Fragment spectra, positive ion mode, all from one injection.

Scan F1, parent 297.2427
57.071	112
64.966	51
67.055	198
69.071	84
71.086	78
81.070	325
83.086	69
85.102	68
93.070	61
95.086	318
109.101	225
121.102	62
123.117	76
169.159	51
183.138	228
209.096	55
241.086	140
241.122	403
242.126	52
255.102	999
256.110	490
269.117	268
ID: Small ions: 109.101 C8H13+, 95.086 C7H11+, 81.070 C6H9+, 67.055 C5H7+, 57.071 C4H9+. No formula scored well. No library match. RT 370 s.

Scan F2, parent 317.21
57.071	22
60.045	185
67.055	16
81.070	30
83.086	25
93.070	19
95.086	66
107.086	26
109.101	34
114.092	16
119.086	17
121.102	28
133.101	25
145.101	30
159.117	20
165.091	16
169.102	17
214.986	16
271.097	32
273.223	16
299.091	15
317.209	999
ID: Small ions: 145.101 C11H13+, 109.101 C8H13+, 95.086 C7H11+, 81.070 C6H9+, 60.045 C2H6NO+. No formula scored well. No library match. RT 368 s.

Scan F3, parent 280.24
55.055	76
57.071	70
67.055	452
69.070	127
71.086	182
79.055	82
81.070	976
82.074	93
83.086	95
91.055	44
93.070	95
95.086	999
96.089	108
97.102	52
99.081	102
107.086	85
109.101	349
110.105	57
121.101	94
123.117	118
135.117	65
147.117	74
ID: Small ions: 109.101 C8H13+, 95.086 C7H11+, 81.070 C6H9+, 71.086 C5H11+, 67.055 C5H7+. No formula scored well. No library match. RT 368 s.

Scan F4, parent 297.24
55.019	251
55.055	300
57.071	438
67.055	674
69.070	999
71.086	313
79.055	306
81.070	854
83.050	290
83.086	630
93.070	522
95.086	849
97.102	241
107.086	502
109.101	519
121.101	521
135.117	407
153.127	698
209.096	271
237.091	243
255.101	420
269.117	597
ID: Small ions: 95.086 C7H11+, 83.086 C6H11+, 81.070 C6H9+, 69.070 C5H9+, 67.055 C5H7+. No formula scored well. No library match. RT 366 s.

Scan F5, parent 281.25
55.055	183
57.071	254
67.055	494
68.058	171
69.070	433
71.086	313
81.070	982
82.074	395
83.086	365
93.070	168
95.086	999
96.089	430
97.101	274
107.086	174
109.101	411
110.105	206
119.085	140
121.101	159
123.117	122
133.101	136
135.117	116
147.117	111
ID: Small ions: 81.070 C6H9+, 71.086 C5H11+, 69.070 C5H9+, 67.055 C5H7+, 57.071 C4H9+. No formula scored well. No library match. RT 368 s.

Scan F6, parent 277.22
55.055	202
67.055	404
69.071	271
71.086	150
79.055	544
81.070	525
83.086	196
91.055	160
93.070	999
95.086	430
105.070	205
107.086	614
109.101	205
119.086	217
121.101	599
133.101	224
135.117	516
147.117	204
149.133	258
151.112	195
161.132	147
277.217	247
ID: Small ions: 71.086 C5H11+, 69.071 C5H9+, 67.055 C5H7+, 55.055 C4H7+. No formula scored well. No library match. RT 371 s.

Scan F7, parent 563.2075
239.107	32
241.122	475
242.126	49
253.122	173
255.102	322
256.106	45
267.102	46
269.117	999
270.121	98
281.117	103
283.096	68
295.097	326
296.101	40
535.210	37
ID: No formula scored well. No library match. RT 370 s.

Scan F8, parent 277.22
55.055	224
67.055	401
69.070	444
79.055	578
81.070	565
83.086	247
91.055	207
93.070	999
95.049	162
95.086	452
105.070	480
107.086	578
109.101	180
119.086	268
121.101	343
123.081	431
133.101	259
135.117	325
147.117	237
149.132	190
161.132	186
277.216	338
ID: Small ions: 69.070 C5H9+, 67.055 C5H7+, 55.055 C4H7+. No formula scored well. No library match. RT 368 s.

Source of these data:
Organism or sample type: Euphorbiaceae
Instrument: Q-Exactive Plus
Study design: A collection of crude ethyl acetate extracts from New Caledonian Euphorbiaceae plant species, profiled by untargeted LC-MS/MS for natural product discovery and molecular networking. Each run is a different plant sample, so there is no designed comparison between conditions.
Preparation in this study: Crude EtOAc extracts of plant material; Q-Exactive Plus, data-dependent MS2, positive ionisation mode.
Run details: material: plant crude extract; method: Q-Exactive Plus, ddMS2, positive mode; setting: New Caledonia; extract: ethyl acetate
Title: New Caledonian Euphorbiaceae part1
Accession: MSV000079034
